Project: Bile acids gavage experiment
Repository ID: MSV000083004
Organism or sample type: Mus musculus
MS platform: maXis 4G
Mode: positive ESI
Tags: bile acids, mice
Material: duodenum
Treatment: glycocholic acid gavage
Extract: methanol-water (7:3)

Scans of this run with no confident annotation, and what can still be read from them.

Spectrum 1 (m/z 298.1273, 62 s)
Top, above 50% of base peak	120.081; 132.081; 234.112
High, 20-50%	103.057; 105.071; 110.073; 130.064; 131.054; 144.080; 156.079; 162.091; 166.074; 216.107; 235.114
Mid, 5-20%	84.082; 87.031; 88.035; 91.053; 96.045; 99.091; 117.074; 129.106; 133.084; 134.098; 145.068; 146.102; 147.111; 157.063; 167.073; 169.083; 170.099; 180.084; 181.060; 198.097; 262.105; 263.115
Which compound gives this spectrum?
Ion formula C14H20NO6+; adduct and structure open. A better scan would help confirm this.

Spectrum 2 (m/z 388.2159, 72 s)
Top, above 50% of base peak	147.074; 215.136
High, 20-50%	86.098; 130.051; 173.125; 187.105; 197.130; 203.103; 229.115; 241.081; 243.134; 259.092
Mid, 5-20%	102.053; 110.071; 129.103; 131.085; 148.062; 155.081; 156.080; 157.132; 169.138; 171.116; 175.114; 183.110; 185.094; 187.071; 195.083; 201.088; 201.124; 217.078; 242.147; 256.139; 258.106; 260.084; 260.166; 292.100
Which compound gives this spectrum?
Small ions: 171.116 C13H15+, 131.085 C10H11+, 110.071 C5H8N3+.

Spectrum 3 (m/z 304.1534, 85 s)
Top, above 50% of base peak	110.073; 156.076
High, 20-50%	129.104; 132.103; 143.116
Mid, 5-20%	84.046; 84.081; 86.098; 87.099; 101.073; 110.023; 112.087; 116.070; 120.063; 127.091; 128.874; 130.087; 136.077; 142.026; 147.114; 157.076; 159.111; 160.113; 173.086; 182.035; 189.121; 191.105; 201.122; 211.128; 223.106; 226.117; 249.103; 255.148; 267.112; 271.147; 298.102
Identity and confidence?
Small ions: 157.076 C10H9N2+, 156.076 C6H10N3O2+, 112.087 C5H10N3+, 110.023 C5H4NO2+, 84.081 C5H10N+.

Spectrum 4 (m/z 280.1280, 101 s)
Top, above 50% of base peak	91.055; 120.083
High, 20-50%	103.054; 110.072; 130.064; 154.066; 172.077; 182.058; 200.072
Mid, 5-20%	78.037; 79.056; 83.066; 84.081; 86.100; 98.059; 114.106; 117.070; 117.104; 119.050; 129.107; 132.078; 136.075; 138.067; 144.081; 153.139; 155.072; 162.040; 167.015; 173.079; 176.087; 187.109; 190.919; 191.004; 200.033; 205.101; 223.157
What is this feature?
Tentatively asparaginyl-phenylalanine, NC(=O)CC(N)C(=O)NC(Cc1ccccc1)C(=O)O or a related isomer (C13H17N3O4, [M+H]+). A better scan would help confirm this.
Possible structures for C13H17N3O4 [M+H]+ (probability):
- asparaginyl-phenylalanine, NC(=O)CC(N)C(=O)NC(Cc1ccccc1)C(=O)O 0.52
- NC(=O)C(Cc1ccccc1)NC(=O)C(N)CC(=O)O 0.07
- something else 0.41

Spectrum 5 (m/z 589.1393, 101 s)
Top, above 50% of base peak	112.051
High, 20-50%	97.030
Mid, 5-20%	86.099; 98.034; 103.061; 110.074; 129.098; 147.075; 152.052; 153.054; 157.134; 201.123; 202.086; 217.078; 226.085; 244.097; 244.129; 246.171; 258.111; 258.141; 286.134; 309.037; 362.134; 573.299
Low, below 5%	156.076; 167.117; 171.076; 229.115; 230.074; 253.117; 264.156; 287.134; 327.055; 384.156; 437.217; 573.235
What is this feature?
Tentative composition C19H26N8O12P+. A better scan would help confirm this.
Possible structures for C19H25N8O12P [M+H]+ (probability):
- Nc1ccn(C2OC(COP(=O)(O)OC3C(CO)OC(n4cnc5c(=O)[nH]c(N)nc54)C3O)C(O)C2O)c(=O)n1 0.17
- Nc1ccn(C2OC(COP(=O)(O)OC3C(O)C(CO)OC3n3cnc4c(=O)[nH]c(N)nc43)C(O)C2O)c(=O)n1 0.13
- Nc1ccn(C2OC(CO)C(OP(=O)(O)OCC3OC(n4cnc5c(=O)[nH]c(N)nc54)C(O)C3O)C2O)c(=O)n1 0.09
- something else 0.61

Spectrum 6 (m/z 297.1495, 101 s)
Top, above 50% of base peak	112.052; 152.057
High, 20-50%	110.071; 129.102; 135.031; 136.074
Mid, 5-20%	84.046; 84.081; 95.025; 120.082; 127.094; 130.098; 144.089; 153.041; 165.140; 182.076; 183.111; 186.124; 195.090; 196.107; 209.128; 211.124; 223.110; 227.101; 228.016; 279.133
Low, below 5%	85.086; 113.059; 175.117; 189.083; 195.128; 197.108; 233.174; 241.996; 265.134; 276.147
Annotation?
Small ions: 129.102 C6H13N2O+, 110.071 C5H8N3+, 84.081 C5H10N+.

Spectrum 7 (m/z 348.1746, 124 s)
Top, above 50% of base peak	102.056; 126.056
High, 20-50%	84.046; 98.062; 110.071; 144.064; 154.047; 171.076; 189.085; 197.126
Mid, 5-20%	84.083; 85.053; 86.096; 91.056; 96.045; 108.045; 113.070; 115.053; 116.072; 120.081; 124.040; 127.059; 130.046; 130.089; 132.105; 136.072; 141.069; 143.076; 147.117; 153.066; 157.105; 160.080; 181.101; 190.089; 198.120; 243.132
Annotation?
Small ions: 171.076 C7H11N2O3+, 153.066 C7H9N2O2+, 110.071 C5H8N3+, 108.045 C6H6NO+, 86.096 C5H12N+.

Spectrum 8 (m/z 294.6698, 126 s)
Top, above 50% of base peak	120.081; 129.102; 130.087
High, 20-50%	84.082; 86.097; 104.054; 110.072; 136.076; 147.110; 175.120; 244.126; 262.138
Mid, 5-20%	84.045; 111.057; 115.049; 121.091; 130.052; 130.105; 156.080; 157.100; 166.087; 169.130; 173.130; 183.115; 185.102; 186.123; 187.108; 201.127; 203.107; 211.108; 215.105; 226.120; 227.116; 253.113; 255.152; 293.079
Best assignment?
Small ions: 86.097 C5H12N+.

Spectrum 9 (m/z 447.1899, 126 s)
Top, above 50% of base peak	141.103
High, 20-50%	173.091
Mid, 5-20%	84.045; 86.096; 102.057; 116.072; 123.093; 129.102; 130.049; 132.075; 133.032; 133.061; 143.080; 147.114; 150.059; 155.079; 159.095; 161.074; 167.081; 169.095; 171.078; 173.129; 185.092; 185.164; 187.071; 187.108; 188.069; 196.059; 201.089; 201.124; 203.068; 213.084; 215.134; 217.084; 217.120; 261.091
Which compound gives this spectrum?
Small ions: 167.081 C8H11N2O2+, 130.049 C5H8NO3+, 129.102 C6H13N2O+, 86.096 C5H12N+.

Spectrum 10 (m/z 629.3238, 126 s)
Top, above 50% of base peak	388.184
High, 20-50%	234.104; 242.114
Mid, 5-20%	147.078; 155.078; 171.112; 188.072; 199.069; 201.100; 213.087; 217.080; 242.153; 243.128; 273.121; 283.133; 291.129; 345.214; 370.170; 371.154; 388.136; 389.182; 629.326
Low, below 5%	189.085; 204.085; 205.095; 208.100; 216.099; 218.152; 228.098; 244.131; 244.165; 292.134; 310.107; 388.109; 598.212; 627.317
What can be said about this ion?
Ion C26H45N8O10+, likely [M+H]+ of C26H44N8O10; structure open.

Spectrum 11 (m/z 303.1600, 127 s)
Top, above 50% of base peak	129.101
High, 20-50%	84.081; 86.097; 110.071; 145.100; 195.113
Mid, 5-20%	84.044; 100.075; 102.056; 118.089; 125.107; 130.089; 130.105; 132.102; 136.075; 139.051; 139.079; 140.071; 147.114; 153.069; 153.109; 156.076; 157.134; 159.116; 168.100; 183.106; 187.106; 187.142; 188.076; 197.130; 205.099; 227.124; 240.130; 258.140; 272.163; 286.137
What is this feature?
Neutral losses: CH3NO to 258.140. Small ions: 157.134 C8H17N2O+, 132.102 C6H14NO2+, 110.071 C5H8N3+, 84.081 C5H10N+, 84.044 C4H6NO+.

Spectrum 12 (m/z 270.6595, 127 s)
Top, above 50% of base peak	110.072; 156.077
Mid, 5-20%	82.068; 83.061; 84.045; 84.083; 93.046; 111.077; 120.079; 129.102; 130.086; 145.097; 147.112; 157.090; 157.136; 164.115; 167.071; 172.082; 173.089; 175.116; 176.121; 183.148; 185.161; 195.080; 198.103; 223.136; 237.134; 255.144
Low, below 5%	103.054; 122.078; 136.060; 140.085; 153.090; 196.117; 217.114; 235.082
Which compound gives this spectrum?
No confident match or formula.

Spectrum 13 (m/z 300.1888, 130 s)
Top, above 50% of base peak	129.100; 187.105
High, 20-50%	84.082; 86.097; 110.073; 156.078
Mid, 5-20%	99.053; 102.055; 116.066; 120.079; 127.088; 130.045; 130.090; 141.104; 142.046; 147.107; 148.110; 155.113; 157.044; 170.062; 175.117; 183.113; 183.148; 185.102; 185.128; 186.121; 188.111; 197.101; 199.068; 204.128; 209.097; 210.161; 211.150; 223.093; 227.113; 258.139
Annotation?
Small ions: 102.055 C4H8NO2+, 86.097 C5H12N+.

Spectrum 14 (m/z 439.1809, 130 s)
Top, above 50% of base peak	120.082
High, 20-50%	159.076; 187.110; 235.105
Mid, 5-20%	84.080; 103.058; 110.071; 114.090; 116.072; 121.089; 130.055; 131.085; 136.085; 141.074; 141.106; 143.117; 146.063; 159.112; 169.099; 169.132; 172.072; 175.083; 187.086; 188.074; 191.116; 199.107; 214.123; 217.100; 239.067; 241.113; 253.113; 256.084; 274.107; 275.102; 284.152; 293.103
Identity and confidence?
Small ions: 159.112 C7H15N2O2+, 159.076 C6H11N2O3+, 131.085 C10H11+, 110.071 C5H8N3+, 84.080 C5H10N+.

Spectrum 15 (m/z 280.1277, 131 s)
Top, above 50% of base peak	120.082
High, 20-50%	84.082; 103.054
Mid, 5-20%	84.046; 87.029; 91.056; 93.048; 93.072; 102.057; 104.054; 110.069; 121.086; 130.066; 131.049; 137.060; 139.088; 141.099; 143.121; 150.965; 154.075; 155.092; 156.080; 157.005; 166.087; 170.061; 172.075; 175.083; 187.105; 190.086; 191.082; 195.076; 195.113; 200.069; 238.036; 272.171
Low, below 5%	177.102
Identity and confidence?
Ion formula C13H18N3O4+; adduct and structure open. A better scan would help confirm this. Much of the strong signal is not assigned to this ion.

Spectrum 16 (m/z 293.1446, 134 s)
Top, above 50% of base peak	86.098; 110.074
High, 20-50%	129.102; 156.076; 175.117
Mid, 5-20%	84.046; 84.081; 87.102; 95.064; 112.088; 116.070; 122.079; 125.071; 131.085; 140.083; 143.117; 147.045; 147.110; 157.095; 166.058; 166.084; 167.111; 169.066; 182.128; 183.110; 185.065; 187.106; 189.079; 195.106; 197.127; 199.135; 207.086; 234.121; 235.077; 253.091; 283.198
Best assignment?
Small ions: 156.076 C6H10N3O2+, 129.102 C6H13N2O+, 125.071 C6H9N2O+, 116.070 C5H10NO2+, 84.081 C5H10N+.
